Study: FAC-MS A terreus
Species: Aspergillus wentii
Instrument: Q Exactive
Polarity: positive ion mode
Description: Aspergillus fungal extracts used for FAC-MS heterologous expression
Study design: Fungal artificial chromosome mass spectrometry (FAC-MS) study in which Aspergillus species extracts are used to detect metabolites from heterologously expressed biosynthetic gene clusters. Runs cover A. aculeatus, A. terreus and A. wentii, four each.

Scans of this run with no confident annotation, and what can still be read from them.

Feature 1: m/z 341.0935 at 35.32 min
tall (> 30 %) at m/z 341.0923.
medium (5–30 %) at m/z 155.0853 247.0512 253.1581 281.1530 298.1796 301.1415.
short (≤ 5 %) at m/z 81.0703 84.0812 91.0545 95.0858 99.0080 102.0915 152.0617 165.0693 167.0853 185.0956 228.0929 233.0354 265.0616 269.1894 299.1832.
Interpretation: Small ions: 155.0853 C12H11+, 102.0915 C5H12NO+, 99.0080 C4H3O3+, 95.0858 C7H11+, 91.0545 C7H7+, 84.0812 C5H10N+. Often a marker: 91.0545 (benzyl or tropylium); isomers are possible. No formula scored well. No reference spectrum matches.

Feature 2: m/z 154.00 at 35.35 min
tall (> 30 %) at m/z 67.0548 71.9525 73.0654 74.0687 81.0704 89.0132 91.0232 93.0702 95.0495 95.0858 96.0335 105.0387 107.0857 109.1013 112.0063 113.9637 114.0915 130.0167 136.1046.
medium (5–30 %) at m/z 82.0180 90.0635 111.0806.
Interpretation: No formula scored well. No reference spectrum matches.

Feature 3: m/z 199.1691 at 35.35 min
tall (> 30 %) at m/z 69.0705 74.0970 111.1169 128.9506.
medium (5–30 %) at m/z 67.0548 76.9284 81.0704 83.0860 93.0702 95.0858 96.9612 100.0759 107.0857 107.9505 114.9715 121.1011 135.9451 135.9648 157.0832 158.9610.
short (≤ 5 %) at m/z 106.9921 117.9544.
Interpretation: Small ions: 111.1169 C8H15+, 95.0858 C7H11+. No formula scored well. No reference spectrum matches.

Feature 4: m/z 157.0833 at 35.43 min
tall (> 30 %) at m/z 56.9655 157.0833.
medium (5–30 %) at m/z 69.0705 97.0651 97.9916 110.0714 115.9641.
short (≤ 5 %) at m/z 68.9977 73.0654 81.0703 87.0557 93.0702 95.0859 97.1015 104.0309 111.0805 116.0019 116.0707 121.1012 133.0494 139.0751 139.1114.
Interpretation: Small ions: 116.0707 C5H10NO2+, 110.0714 C5H8N3+. Often a marker: 110.0714 (histidine immonium); isomers are possible. No formula scored well. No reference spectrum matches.

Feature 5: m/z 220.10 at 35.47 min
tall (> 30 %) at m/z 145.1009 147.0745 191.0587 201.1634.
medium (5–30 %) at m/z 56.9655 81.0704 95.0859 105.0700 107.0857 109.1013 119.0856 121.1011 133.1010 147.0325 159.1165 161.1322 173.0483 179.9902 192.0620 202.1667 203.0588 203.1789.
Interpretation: Small ions: 159.1165 C12H15+, 145.1009 C11H13+, 109.1013 C8H13+, 95.0859 C7H11+. No formula scored well. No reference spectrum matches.

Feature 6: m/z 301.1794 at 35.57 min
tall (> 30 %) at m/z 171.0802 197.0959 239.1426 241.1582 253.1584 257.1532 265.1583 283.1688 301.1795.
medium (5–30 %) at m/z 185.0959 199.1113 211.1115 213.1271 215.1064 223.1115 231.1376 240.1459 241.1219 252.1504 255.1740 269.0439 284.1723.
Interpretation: No formula scored well. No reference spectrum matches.

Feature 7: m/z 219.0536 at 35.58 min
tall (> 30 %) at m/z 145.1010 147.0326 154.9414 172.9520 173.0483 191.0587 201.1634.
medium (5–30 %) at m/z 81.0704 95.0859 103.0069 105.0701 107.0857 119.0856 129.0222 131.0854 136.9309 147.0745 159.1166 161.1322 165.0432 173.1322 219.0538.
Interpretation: No formula scored well. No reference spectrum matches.

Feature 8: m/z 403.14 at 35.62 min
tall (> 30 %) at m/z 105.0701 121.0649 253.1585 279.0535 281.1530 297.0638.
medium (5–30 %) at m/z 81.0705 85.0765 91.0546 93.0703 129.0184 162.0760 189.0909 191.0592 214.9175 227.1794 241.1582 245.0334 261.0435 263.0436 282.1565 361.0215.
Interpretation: Small ions: 162.0760 C6H12NO4+, 129.0184 C5H5O4+, 121.0649 C8H9O+, 105.0701 C8H9+, 93.0703 C7H9+. No formula scored well. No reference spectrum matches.

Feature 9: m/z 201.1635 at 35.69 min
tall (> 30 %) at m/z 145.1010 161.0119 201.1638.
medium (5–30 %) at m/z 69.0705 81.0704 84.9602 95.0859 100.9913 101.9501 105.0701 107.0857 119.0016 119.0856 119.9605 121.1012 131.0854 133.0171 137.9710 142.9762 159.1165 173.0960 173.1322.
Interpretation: Small ions: 173.1322 C13H17+, 159.1165 C12H15+, 145.1010 C11H13+, 131.0854 C10H11+, 119.0856 C9H11+, 107.0857 C8H11+, 105.0701 C8H9+, 95.0859 C7H11+. No formula scored well. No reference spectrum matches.

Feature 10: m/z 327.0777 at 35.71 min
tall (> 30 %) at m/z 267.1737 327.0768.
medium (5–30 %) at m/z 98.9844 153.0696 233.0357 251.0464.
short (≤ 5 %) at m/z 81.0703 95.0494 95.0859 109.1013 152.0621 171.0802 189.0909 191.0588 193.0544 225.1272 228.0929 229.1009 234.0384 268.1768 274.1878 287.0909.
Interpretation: Small ions: 95.0859 C7H11+, 95.0494 C6H7O+. No formula scored well. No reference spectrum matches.

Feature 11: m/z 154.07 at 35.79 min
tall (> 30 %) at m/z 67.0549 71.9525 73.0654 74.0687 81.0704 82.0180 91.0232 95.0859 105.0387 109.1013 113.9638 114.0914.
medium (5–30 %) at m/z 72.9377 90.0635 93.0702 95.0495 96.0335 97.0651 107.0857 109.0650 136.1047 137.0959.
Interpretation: Small ions: 107.0857 C8H11+, 95.0859 C7H11+, 93.0702 C7H9+. No formula scored well. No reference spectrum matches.

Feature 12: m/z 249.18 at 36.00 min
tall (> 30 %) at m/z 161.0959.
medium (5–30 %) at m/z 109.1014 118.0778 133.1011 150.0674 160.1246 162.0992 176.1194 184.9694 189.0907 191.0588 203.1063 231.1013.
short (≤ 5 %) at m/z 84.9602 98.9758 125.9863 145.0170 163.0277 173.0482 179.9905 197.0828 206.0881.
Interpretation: No formula scored well. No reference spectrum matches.

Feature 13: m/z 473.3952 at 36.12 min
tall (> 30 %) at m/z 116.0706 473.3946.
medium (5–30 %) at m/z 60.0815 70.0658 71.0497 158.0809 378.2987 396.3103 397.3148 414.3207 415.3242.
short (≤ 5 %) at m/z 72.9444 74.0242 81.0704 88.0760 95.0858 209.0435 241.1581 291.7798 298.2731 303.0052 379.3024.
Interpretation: Small ions: 158.0809 C7H12NO3+, 116.0706 C5H10NO2+, 88.0760 C4H10NO+. No formula scored well. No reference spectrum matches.

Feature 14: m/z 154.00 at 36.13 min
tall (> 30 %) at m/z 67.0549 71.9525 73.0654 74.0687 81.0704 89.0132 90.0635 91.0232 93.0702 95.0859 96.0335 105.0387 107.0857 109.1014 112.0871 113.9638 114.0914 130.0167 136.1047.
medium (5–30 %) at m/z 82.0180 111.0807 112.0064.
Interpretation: No formula scored well. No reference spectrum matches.

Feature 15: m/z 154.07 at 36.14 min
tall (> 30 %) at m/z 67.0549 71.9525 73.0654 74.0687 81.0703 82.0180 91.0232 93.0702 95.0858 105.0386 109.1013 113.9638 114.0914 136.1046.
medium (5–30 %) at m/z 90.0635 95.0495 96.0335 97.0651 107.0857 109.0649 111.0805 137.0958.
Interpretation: Small ions: 107.0857 C8H11+, 95.0858 C7H11+, 93.0702 C7H9+. No formula scored well. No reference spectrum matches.
